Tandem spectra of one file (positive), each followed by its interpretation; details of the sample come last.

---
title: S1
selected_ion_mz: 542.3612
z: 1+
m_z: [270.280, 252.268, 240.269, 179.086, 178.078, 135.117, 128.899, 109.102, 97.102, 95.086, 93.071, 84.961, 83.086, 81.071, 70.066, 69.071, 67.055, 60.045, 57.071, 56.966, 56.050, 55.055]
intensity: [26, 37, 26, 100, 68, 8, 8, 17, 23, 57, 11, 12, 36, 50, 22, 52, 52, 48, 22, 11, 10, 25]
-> Fragments with one fitting formula: 135.117 C10H15+, 109.102 C8H13+, 97.102 C7H13+, 95.086 C7H11+, 93.071 C7H9+, 83.086 C6H11+, 81.071 C6H9+, 69.071 C5H9+, 67.055 C5H7+, 60.045 C2H6NO+. No formula scored well. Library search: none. Retention time: 999 s. Energy setting: 55.

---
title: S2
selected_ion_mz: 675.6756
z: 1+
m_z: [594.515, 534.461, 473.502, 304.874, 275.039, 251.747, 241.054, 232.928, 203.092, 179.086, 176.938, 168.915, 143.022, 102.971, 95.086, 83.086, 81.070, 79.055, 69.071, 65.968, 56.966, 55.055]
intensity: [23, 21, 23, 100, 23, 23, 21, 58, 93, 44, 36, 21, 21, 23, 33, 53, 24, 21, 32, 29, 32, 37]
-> Best ion formula, uncertain: C44H87N2O2+. Another ion of the same compound would help confirm this. Much of the strong signal is not assigned to this ion. Retention time: 1007 s. Energy setting: 55.

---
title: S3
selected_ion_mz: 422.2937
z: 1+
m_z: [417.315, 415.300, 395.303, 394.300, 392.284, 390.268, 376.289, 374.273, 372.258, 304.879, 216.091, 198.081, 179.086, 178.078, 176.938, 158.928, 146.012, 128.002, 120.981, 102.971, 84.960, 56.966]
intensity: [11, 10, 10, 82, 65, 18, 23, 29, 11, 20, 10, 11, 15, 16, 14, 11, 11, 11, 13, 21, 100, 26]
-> Losses from the precursor: CO to 394.300, CH2O to 392.284, CH2O2 to 376.289. No formula scored well. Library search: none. Retention time: 1007 s. Energy setting: 55.

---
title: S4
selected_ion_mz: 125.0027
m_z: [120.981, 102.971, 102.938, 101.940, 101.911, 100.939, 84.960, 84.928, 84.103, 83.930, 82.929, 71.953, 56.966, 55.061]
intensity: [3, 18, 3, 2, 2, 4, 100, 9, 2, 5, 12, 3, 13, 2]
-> Reads as inorganic or metal-containing ion. Confidence 0.80. Retention time: 1028 s. Energy setting: 55.

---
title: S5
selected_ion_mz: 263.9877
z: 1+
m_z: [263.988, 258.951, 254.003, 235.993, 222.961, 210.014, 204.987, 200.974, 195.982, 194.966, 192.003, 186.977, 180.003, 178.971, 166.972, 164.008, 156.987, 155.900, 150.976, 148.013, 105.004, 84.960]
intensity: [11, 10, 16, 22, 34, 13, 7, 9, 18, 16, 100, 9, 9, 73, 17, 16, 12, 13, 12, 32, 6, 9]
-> Reads as inorganic or metal-containing ion. Confidence 0.65. Retention time: 1029 s. Energy setting: 55.

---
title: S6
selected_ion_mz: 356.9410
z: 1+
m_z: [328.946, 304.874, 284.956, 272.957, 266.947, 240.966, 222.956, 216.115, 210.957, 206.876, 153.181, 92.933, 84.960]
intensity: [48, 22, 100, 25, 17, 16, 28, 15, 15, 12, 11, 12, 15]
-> Reads as inorganic or metal-containing ion. Confidence 0.65. Retention time: 1040 s. Energy setting: 55.

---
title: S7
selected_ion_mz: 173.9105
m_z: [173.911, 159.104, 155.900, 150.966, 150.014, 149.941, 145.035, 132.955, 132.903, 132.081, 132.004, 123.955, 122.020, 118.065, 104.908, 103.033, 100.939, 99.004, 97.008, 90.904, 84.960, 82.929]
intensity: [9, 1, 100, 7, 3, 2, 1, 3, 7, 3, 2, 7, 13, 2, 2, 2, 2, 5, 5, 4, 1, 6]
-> Reads as inorganic or metal-containing ion. Confidence 0.80. Retention time: 1041 s. Energy setting: 55.

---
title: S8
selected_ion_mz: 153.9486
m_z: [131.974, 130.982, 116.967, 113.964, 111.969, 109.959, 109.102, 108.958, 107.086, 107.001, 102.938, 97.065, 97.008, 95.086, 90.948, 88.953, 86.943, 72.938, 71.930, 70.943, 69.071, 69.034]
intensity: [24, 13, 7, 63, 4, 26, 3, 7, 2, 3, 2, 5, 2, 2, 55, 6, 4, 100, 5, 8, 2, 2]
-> Reads as inorganic or metal-containing ion. Confidence 0.80. Retention time: 1051 s. Energy setting: 55.

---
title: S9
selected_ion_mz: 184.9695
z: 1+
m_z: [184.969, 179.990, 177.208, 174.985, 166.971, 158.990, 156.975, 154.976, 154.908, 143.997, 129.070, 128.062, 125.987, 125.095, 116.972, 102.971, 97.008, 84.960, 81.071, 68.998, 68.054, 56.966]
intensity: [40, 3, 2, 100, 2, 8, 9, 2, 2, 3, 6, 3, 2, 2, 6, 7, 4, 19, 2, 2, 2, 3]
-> Reads as inorganic or metal-containing ion. Confidence 0.80. The spectrum may be mixed. Retention time: 1067 s. Energy setting: 55.

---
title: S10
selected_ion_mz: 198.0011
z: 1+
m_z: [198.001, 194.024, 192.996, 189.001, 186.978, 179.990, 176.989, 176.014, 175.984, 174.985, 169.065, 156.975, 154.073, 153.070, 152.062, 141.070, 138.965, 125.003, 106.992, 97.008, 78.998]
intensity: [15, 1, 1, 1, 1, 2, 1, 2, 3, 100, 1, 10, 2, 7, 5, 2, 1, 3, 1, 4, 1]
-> Reads as calcium adduct ion (CaC5H8N3OS+). Confidence 0.57. Retention time: 1077 s. Energy setting: 55.

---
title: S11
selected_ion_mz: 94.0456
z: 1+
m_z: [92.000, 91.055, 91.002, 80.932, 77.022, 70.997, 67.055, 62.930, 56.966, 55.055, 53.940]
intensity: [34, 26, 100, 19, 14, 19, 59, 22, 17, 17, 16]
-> No formula scored well. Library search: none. Retention time: 1077 s. Energy setting: 55.

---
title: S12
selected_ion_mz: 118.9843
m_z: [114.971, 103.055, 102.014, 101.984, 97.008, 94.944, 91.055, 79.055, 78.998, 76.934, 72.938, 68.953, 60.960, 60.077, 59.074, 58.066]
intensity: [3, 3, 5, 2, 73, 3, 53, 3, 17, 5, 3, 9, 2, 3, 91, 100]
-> No formula scored well. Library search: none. Retention time: 1094 s. Energy setting: 55.

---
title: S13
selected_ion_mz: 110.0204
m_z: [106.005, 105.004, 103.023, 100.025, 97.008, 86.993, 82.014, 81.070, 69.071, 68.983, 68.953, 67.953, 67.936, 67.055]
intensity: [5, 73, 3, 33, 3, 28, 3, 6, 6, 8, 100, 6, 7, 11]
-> No formula scored well. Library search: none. The spectrum may be mixed. Retention time: 1095 s. Energy setting: 55.

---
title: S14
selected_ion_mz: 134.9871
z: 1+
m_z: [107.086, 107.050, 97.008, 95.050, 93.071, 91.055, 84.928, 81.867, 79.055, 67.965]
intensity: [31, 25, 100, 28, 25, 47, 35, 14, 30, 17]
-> No formula scored well. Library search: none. Retention time: 1102 s. Energy setting: 55.

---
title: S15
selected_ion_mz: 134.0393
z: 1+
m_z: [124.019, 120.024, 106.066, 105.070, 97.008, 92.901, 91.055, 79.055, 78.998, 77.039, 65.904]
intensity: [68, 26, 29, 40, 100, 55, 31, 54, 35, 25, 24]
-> No formula scored well. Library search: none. Retention time: 1110 s. Energy setting: 55.

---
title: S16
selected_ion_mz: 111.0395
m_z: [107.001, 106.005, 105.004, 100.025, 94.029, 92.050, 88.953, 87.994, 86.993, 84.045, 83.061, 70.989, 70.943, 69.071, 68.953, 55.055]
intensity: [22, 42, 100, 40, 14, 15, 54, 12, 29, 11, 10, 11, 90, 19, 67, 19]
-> No formula scored well. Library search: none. Retention time: 1114 s. Energy setting: 55.

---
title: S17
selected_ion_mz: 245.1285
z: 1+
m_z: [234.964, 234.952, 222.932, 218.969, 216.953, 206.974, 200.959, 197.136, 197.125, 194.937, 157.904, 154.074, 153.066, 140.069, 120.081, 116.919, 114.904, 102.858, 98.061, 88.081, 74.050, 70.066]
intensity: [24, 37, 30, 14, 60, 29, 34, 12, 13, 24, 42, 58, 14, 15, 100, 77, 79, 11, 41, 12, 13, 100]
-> Ion formula C14H17N2O2+; adduct and structure open. Much of the strong signal is not assigned to this ion. Retention time: 1116 s. Energy setting: 55.

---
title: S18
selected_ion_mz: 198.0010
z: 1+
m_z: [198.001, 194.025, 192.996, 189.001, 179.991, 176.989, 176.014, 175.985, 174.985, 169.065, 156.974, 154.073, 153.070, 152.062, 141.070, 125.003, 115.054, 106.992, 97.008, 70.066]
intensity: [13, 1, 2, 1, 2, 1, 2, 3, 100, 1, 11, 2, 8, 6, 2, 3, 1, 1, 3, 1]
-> Reads as calcium adduct ion (CaC5H8N3OS+). Confidence 0.57. Retention time: 1141 s. Energy setting: 55.

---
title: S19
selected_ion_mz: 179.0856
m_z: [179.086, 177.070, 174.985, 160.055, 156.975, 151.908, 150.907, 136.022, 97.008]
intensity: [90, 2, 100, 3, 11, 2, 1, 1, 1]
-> Ion formula C14H11+; adduct and structure open. May be an in-source fragment. Retention time: 1151 s. Energy setting: 55.

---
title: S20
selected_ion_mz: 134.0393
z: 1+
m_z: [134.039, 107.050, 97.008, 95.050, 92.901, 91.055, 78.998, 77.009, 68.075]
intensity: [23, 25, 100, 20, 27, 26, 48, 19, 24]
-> No formula scored well. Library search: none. Retention time: 1152 s. Energy setting: 55.

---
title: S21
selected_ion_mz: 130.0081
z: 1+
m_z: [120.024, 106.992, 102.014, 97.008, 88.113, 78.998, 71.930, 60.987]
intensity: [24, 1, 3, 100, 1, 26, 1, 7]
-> Reads as aluminium adduct ion (AlC3H5NO3+). Confidence 0.52. Retention time: 1158 s. Energy setting: 55.

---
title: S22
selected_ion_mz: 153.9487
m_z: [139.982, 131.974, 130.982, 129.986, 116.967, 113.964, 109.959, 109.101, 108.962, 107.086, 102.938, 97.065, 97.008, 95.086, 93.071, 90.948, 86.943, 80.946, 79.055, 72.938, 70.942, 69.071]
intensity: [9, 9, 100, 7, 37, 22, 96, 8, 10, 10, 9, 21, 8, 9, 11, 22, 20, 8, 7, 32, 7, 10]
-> Reads as inorganic or metal-containing ion. Confidence 0.80. Retention time: 1165 s. Energy setting: 55.

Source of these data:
Organism or sample type: Bacteroides fragilis
Acquired on: Thermo Q-Exactive HF
Sample: material: microbial cells; time: 24 h; treatment: 13C-labelled inulin tracer; strain: ATCC 25285; method: Fmoc-derivatization-LC-HRMS; sample source: Bacteroides fragilis cells
Project: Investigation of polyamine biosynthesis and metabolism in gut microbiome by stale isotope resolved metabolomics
